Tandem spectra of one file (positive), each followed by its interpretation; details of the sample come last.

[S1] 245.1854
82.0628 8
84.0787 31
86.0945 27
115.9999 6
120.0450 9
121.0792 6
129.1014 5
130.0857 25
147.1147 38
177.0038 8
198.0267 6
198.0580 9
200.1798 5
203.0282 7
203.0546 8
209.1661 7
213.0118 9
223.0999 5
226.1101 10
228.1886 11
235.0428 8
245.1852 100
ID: Best ion formula, uncertain: C12H25N2O3+. This scan alone may not settle the call. Elutes at 1.7 min.

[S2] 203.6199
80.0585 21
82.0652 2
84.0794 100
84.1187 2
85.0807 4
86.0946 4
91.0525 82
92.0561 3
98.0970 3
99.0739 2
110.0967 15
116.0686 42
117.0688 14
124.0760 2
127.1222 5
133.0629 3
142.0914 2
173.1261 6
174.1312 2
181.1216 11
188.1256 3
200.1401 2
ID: Unknown. Elutes at 2.0 min.

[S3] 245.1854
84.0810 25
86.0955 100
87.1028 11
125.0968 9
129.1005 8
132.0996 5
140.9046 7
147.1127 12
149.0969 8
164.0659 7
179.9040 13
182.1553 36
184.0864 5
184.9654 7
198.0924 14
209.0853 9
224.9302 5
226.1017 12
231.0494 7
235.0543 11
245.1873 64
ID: Small ions: 86.0955 C5H12N+, 84.0810 C5H10N+. Elutes at 1.8 min.

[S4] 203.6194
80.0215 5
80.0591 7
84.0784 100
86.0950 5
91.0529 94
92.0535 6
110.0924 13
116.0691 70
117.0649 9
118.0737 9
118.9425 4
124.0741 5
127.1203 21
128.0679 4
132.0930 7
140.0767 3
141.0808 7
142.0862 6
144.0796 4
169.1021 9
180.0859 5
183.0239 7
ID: Unknown. Elutes at 2.0 min.

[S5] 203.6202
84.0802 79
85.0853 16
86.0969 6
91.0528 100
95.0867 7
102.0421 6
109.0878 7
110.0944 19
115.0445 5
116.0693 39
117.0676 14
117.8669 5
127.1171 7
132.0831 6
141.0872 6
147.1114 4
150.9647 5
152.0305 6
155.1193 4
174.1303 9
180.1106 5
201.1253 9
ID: No annotation. Elutes at 2.0 min.

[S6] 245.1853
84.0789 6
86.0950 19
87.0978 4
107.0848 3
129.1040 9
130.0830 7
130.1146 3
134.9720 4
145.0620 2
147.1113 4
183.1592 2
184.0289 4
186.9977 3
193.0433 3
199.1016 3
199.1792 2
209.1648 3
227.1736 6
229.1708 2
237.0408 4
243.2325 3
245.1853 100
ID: Ion C12H25N2O3+, likely [M+H]+ of C12H24N2O3; structure open. Elutes at 1.7 min.

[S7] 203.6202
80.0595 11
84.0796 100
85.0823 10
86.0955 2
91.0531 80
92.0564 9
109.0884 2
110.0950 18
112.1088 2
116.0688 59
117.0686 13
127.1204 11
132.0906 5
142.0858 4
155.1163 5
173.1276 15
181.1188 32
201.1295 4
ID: Unknown. Elutes at 2.1 min.

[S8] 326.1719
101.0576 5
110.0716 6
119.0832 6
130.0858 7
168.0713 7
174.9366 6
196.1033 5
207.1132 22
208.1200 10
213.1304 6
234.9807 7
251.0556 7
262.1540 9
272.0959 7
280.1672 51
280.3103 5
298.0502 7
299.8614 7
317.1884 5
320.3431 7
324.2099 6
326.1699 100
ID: Best ion formula, uncertain: C18H25NNaO3+. Estimated probability 0.53. Elutes at 1.9 min.

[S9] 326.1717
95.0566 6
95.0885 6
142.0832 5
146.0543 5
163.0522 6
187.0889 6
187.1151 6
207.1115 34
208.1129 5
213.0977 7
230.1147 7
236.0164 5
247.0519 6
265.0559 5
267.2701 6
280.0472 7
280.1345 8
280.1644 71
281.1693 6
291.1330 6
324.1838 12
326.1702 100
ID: Formula candidates: C15H24N3O5+ 0.09. Precursor loses CH2O2 to 280.1644. Elutes at 1.9 min.

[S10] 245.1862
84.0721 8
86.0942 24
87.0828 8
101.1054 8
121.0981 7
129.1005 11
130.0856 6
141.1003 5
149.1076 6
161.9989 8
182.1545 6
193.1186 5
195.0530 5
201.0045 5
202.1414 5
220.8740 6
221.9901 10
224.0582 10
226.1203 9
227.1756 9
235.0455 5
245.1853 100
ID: The ion is C12H25N2O3+. This scan alone may not settle the call. Elutes at 1.7 min.

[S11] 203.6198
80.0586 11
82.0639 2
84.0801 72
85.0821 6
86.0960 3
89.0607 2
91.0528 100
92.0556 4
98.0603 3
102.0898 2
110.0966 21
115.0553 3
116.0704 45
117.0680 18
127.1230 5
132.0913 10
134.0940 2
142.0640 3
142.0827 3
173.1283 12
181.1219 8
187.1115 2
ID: No confident match or formula. Elutes at 2.0 min.

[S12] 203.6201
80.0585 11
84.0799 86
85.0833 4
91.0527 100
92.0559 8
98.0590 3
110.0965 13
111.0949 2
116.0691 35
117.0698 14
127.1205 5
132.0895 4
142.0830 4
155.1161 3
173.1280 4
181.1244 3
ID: Unknown. Elutes at 2.1 min.

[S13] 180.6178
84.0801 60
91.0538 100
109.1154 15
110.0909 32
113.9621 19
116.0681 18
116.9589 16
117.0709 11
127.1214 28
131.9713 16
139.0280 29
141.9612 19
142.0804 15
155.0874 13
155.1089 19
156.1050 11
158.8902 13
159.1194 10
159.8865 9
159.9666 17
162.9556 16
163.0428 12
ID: Not annotated. Elutes at 2.0 min.

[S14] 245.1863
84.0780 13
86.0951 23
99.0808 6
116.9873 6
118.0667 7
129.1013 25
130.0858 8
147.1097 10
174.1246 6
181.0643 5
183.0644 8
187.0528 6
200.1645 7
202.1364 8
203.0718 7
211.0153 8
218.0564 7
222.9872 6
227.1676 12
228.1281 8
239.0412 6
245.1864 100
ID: Precursor loses CH3NO to 200.1645. Small ions: 130.0858 C6H12NO2+, 99.0808 C6H11O+, 86.0951 C5H12N+. Elutes at 1.7 min.

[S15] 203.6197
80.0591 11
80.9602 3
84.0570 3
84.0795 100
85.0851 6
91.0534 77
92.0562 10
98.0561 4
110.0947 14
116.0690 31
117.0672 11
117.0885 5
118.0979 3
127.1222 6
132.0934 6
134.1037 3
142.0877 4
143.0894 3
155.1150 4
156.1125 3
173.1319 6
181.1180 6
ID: No annotation. Elutes at 2.0 min.

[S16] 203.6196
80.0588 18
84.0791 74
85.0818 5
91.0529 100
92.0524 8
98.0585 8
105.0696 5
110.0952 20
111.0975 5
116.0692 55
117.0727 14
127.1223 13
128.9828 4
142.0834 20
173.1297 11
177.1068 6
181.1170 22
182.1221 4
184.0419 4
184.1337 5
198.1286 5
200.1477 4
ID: Not annotated. Elutes at 2.0 min.

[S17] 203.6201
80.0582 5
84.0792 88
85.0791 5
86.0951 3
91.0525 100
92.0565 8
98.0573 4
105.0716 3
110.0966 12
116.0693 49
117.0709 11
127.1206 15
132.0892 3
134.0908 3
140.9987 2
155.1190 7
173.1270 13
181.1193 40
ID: No annotation. Elutes at 2.0 min.

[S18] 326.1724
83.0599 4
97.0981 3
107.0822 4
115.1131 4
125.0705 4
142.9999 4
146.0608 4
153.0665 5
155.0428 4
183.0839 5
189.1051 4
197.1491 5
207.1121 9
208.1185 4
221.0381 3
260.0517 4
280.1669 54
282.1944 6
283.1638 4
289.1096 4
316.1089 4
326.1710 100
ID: Precursor loses CH2O2 to 280.1669. Small ions: 125.0705 C6H9N2O+, 83.0599 C4H7N2+. Elutes at 1.9 min.

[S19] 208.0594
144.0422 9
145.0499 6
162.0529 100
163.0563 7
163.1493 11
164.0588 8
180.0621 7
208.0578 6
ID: Ion C10H10NO4+, likely [M+H]+ of C10H9NO4; structure open. This scan alone may not settle the call. Estimated probability 0.90. Elutes at 1.6 min.
Candidates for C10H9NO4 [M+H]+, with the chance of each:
  7% 2-(6-hydroxy-2-oxo-1,3-dihydroindol-3-yl)acetic acid, O=C(O)CC1C(=O)Nc2cc(O)ccc21
  6% 2-(7-hydroxy-2-oxo-1,3-dihydroindol-3-yl)acetic acid, O=C(O)CC1C(=O)Nc2c(O)cccc21
  4% 2-(5-hydroxy-2-oxo-1,3-dihydroindol-3-yl)acetic acid, O=C(O)CC1C(=O)Nc2ccc(O)cc21 (in silico)
  83% other

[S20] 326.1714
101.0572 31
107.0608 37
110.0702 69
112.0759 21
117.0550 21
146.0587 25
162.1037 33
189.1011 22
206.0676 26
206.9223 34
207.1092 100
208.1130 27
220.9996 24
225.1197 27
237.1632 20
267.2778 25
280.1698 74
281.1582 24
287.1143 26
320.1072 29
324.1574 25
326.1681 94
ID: Small ions: 112.0759 C6H10NO+, 110.0702 C5H8N3+. Elutes at 2.0 min.

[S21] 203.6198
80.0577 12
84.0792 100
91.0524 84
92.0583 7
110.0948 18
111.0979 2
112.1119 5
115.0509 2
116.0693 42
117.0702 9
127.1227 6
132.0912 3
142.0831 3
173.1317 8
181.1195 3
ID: No annotation. Elutes at 2.1 min.

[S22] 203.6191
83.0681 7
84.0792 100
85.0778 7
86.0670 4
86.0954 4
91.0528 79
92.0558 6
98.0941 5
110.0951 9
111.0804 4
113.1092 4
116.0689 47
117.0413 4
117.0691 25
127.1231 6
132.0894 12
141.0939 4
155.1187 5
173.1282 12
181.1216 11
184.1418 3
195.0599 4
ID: No annotation. Elutes at 2.0 min.

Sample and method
Organism: Homo sapiens
Mass spectrometer: maXis
Study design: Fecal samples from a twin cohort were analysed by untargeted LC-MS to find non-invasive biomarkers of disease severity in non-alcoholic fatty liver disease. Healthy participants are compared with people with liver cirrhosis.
This injection: extract: methanol-water (1:1); material: feces; clinical group: healthy; method: reverse phase C18, ESI positive, maXis II
Study: twin study
Accession: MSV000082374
